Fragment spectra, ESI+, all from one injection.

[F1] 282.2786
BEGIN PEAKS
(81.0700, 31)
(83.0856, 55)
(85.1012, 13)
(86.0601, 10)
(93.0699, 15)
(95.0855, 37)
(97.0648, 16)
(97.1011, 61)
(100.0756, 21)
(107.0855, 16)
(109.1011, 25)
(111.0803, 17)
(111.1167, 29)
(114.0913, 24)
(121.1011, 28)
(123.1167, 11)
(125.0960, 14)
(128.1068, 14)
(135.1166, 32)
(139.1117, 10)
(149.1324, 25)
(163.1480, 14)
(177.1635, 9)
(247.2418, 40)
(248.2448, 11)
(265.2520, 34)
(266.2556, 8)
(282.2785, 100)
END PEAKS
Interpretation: A weak lead: FA 18:1 amide, C18H35NO, [M+H]+. Observed at 7.3 min.
Fragment ions: 282.2785 precursor | 265.2520 C18H33O+ | 247.2418 C18H31+ | 149.1324 C11H17+ | 139.1117 C9H15O+ | 135.1166 C10H15+ | 128.1068 C7H14NO+ | 125.0960 C8H13O+ | 123.1167 C9H15+ | 121.1011 C9H13+ | 114.0913 C6H12NO+ | 111.1167 C8H15+ | 111.0803 C7H11O+ | 109.1011 C8H13+ | 107.0855 C8H11+ | 100.0756 C5H10NO+ | 97.1011 C7H13+ | 97.0648 C6H9O+ | 95.0855 C7H11+ | 93.0699 C7H9+ | 86.0601 C4H8NO+ | 85.1012 C6H13+ | 83.0856 C6H11+ | 81.0700 C6H9+

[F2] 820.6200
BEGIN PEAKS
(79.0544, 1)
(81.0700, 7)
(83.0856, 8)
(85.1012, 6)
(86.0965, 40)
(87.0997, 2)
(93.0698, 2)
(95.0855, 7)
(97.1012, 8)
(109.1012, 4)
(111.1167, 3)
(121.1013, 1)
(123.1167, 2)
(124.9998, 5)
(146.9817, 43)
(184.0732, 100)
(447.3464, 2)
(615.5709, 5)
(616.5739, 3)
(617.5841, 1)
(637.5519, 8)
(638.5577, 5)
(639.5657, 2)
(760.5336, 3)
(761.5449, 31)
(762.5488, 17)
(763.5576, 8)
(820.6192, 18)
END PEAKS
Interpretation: Neutral losses: C3H9N to 761.5449. Fragments with one fitting formula: 97.1012 C7H13+, 95.0855 C7H11+, 86.0965 C5H12N+, 85.1012 C6H13+, 83.0856 C6H11+, 81.0700 C6H9+. Observed at 7.3 min.

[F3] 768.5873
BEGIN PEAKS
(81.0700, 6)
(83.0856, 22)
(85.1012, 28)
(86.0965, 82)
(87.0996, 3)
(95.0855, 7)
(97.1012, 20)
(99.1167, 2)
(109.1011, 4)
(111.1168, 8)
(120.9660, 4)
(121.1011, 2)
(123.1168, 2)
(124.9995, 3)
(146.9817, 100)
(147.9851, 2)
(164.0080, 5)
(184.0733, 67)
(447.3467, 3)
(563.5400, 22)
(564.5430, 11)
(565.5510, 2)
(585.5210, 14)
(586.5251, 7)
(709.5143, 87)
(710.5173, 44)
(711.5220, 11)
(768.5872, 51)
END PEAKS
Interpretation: Ion C42H84NNaO7P+, likely [M+Na]+ of C42H84NO7P; structure open. Class: Glycerophospholipids. Observed at 7.3 min.
Fragment ions: 768.5872 precursor | 709.5143 C39H75NaO7P+ | 164.0080 C2H8NNaO4P+ | 146.9817 C2H5NaO4P+ | 111.1168 C8H15+ | 97.1012 C7H13+ | 95.0855 C7H11+ | 86.0965 C5H12N+ | 85.1012 C6H13+ | 83.0856 C6H11+ | 81.0700 C6H9+

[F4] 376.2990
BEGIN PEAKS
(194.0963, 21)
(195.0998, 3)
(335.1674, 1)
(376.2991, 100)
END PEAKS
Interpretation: Ion formula probably C27H38N+. Observed at 7.4 min.
Fragment ions: 376.2991 precursor | 194.0963 C14H12N+

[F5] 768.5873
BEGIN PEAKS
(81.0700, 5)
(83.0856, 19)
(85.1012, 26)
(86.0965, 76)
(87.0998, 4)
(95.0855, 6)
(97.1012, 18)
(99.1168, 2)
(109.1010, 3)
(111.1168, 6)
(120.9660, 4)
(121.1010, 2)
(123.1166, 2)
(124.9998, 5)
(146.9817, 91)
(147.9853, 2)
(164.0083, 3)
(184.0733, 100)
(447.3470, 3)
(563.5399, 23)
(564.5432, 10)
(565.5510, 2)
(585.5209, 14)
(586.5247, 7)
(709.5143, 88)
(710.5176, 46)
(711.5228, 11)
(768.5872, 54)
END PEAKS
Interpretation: Ion formula probably C42H84NNaO7P+. Class: Glycerophospholipids. Observed at 7.4 min.
Fragment ions: 768.5872 precursor | 709.5143 C39H75NaO7P+ | 146.9817 C2H5NaO4P+ | 111.1168 C8H15+ | 97.1012 C7H13+ | 95.0855 C7H11+ | 86.0965 C5H12N+ | 85.1012 C6H13+ | 83.0856 C6H11+ | 81.0700 C6H9+

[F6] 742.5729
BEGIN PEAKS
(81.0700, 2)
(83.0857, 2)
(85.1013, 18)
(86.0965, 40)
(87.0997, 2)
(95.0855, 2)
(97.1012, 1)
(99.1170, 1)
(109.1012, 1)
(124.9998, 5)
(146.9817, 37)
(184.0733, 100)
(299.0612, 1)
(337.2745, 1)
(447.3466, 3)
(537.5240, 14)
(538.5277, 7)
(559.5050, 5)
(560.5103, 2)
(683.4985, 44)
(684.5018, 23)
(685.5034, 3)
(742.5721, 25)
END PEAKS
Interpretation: Probably PC O-34:3, C42H80NO7P, as [M+H]+. Observed at 7.4 min.
Fragment ions: 742.5721 precursor | 683.4985 C39H72O7P+ | 559.5050 C37H67O3+ | 537.5240 C35H69O3+ | 184.0733 C5H15NO4P+ | 124.9998 C2H6O4P+ | 86.0965 C5H12N+ | 85.1013 C6H13+

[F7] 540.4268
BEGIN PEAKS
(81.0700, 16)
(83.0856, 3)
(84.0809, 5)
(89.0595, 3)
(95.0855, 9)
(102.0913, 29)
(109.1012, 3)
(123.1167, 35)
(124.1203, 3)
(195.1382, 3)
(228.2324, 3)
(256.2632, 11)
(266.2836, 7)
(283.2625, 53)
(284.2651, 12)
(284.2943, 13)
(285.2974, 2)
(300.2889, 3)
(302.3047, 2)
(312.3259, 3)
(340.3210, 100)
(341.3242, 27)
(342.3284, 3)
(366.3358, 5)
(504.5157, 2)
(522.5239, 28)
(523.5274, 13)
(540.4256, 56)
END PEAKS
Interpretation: Ion C31H58NO6+, likely [M+H]+ of C31H57NO6; structure open. Class: Fatty Acyls. Observed at 7.5 min.
Ranked candidates for C31H57NO6 [M+H]+: CCCCCCCCCCCCCCCC(=O)OCCN1C(C)(C)CC(OC(=O)CCC(=O)O)CC1(C)C (in silico): 23% | something else: 77%
Fragment ions: 540.4256 precursor | 366.3358 C23H44NO2+ | 340.3210 C21H42NO2+ | 284.2943 C18H38NO+ | 283.2625 C18H35O2+ | 266.2836 C18H36N+ | 256.2632 C16H34NO+ | 123.1167 C9H15+ | 102.0913 C5H12NO+ | 95.0855 C7H11+ | 84.0809 C5H10N+ | 81.0700 C6H9+

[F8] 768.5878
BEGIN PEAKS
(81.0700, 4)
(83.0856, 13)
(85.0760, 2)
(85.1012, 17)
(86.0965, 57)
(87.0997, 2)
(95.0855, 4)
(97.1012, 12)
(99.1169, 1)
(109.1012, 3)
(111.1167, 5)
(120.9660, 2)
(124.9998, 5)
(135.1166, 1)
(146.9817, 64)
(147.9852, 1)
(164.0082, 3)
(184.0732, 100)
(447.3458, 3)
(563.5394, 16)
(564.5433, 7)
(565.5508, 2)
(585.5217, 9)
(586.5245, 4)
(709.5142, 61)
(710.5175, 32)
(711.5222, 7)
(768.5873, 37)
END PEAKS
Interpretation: Ion formula probably C42H84NNaO7P+. Class: Glycerophospholipids. A better scan would help confirm this. Observed at 7.5 min.
Fragment ions: 768.5873 precursor | 709.5142 C39H75NaO7P+ | 146.9817 C2H5NaO4P+ | 111.1167 C8H15+ | 97.1012 C7H13+ | 95.0855 C7H11+ | 86.0965 C5H12N+ | 85.1012 C6H13+ | 83.0856 C6H11+

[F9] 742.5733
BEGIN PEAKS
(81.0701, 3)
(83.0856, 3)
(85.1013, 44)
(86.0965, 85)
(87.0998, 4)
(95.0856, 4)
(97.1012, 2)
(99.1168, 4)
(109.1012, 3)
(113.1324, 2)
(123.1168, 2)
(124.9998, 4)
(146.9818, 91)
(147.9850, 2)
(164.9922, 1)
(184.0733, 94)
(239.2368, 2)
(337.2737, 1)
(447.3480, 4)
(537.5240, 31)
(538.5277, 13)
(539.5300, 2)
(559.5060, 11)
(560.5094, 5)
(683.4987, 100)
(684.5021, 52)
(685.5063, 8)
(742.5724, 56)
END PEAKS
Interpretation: Probably PC O-34:3, C42H80NO7P, as [M+H]+. Observed at 7.6 min.
Fragment ions: 742.5724 precursor | 683.4987 C39H72O7P+ | 559.5060 C37H67O3+ | 537.5240 C35H69O3+ | 184.0733 C5H15NO4P+ | 95.0856 C7H11+ | 86.0965 C5H12N+ | 85.1013 C6H13+

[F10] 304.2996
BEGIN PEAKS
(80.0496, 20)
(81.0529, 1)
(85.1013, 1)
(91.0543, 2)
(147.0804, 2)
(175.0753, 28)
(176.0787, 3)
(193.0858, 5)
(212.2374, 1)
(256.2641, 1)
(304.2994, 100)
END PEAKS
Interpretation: The ion is C21H38N+. Observed at 7.6 min.

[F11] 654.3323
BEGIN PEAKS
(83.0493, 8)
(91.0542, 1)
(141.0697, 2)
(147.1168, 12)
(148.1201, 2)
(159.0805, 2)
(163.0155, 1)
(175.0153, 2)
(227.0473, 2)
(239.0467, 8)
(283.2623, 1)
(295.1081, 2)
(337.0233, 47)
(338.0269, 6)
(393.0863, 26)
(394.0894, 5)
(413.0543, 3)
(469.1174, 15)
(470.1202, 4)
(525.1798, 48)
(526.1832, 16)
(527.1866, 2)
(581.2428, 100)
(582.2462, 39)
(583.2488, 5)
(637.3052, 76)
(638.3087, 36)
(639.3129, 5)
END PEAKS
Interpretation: Tentatively CC(C)(C)c1ccc(OP2(=O)OCC3(CO2)COP(=O)(Oc2ccc(C(C)(C)C)cc2C(C)(C)C)OC3)c(C(C)(C)C)c1 (C33H50O8P2, [M+NH4]+). Observed at 7.6 min.
Ranked candidates for C33H50O8P2 [M+NH4]+: CC(C)(C)c1ccc(OP2(=O)OCC3(CO2)COP(=O)(Oc2ccc(C(C)(C)C)cc2C(C)(C)C)OC3)c(C(C)(C)C)c1: 64% | something else: 36%
Fragment ions: 637.3052 C33H51O8P2+ | 581.2428 C29H43O8P2+ | 525.1798 C25H35O8P2+ | 469.1174 C21H27O8P2+ | 393.0863 C15H23O8P2+ | 337.0233 C11H15O8P2+ | 239.0467 C11H12O4P+ | 147.1168 C11H15+ | 83.0493 C5H7O+

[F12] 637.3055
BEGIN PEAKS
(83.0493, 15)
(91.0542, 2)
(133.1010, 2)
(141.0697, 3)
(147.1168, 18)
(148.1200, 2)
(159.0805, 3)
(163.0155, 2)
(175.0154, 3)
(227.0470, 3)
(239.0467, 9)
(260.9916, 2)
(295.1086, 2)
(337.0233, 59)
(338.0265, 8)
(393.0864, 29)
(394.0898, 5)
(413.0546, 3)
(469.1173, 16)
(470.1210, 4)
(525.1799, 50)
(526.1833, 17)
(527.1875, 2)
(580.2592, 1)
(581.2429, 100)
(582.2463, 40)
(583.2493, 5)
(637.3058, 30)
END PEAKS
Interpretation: Ion formula probably C33H51O8P2+. Observed at 7.6 min.
Fragment ions: 637.3058 precursor | 581.2429 C29H43O8P2+ | 525.1799 C25H35O8P2+ | 469.1173 C21H27O8P2+ | 393.0864 C15H23O8P2+ | 337.0233 C11H15O8P2+ | 239.0467 C11H12O4P+ | 147.1168 C11H15+ | 83.0493 C5H7O+

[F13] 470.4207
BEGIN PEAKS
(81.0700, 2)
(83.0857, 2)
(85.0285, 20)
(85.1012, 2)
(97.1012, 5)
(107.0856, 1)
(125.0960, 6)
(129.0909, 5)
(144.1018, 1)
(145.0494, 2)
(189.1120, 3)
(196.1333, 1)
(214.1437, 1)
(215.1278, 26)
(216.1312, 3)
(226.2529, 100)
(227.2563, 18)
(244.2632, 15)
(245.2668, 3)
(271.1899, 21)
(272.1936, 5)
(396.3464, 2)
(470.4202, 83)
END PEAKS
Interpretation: Ion C28H56NO4+, likely [M+H]+ of C28H55NO4; structure open. Class: Fatty Acyls. Observed at 7.6 min.
Fragment ions: 470.4202 precursor | 271.1899 C15H27O4+ | 244.2632 C15H34NO+ | 226.2529 C15H32N+ | 215.1278 C11H19O4+ | 129.0909 C7H13O2+ | 125.0960 C8H13O+ | 97.1012 C7H13+ | 85.0285 C4H5O2+

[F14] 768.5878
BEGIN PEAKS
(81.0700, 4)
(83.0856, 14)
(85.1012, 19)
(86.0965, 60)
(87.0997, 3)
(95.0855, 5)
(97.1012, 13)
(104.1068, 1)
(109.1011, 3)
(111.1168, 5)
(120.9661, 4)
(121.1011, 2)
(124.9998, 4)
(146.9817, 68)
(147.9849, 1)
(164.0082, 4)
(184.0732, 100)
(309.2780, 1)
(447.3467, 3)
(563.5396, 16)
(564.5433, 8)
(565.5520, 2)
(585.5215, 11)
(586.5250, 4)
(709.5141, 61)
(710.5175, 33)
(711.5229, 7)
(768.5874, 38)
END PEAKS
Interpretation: Ion formula probably C42H84NNaO7P+. Class: Glycerophospholipids. Observed at 7.6 min.
Fragment ions: 768.5874 precursor | 709.5141 C39H75NaO7P+ | 146.9817 C2H5NaO4P+ | 111.1168 C8H15+ | 97.1012 C7H13+ | 95.0855 C7H11+ | 86.0965 C5H12N+ | 85.1012 C6H13+ | 83.0856 C6H11+

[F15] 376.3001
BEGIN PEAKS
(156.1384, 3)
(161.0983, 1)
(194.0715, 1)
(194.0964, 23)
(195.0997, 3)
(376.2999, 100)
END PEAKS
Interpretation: Ion formula probably C27H38N+. Observed at 7.6 min.
Ranked candidates for C27H37N [M+H]+: N-(2-methylidene-3-pentyloctyl)-1,1-diphenylmethanimine, C=C(CN=C(c1ccccc1)c1ccccc1)C(CCCCC)CCCCC: 12% | something else: 88%
Fragment ions: 376.2999 precursor | 194.0964 C14H12N+

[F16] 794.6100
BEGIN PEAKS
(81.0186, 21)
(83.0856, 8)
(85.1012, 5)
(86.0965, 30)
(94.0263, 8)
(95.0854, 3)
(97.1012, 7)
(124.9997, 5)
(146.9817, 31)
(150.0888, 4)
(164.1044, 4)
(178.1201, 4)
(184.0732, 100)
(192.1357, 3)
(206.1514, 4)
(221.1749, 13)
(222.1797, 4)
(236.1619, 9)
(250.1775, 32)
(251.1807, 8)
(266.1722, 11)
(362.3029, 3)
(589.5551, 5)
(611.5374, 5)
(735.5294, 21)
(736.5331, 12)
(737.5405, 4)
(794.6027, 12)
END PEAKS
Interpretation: A weak lead: PC O-38:5, C46H84NO7P, [M+H]+. Observed at 7.6 min.
Fragment ions: 794.6027 precursor | 735.5294 C43H76O7P+ | 611.5374 C41H71O3+ | 589.5551 C39H73O3+ | 221.1749 C11H25O4+ | 184.0732 C5H15NO4P+ | 124.9997 C2H6O4P+ | 97.1012 C7H13+ | 86.0965 C5H12N+ | 85.1012 C6H13+ | 83.0856 C6H11+ | 81.0186 CH5O4+

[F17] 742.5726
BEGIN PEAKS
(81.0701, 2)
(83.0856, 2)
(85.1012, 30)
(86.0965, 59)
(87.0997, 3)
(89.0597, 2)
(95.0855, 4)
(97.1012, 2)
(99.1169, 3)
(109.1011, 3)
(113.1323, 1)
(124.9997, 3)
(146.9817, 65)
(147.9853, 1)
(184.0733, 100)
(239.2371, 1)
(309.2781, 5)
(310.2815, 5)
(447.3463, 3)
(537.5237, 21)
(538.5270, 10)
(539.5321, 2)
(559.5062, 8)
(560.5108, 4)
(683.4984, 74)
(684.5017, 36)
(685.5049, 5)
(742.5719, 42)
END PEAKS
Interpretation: Probably PC O-34:3, C42H80NO7P, as [M+H]+. Observed at 7.7 min.
Fragment ions: 742.5719 precursor | 683.4984 C39H72O7P+ | 559.5062 C37H67O3+ | 537.5237 C35H69O3+ | 309.2781 C20H37O2+ | 184.0733 C5H15NO4P+ | 86.0965 C5H12N+ | 85.1012 C6H13+

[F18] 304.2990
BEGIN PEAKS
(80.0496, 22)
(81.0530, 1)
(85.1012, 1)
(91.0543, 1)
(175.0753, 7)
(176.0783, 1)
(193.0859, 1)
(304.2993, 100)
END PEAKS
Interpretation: [M]+ of C21H38N; probably Cetylpyridinium, CCCCCCCCCCCCCCCC[n+]1ccccc1 or a near isomer. Class: Pyridines and derivatives. Observed at 7.7 min.
Ranked candidates for C21H38N [M]+: Cetylpyridinium, CCCCCCCCCCCCCCCC[n+]1ccccc1: 84% | something else: 16%
Fragment ions: 304.2993 precursor | 80.0496 C5H6N+

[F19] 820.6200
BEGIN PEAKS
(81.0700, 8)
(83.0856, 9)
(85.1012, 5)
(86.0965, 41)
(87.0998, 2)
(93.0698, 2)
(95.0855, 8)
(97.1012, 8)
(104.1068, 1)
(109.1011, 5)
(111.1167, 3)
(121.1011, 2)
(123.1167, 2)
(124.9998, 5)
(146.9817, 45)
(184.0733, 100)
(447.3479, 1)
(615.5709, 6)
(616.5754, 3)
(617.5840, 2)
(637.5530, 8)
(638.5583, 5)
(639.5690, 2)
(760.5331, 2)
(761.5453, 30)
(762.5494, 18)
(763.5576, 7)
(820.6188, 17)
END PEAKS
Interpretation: Neutral losses: C3H9N to 761.5453. Fragments with one fitting formula: 97.1012 C7H13+, 95.0855 C7H11+, 86.0965 C5H12N+, 85.1012 C6H13+, 83.0856 C6H11+, 81.0700 C6H9+. Observed at 7.7 min.

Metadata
Organisms in the study include: Homo sapiens, Propionibacterium acnes
Acquired on: Q Exactive
Preparation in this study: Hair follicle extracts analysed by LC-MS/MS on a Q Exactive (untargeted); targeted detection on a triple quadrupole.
Study: hair follicles propimycin detection
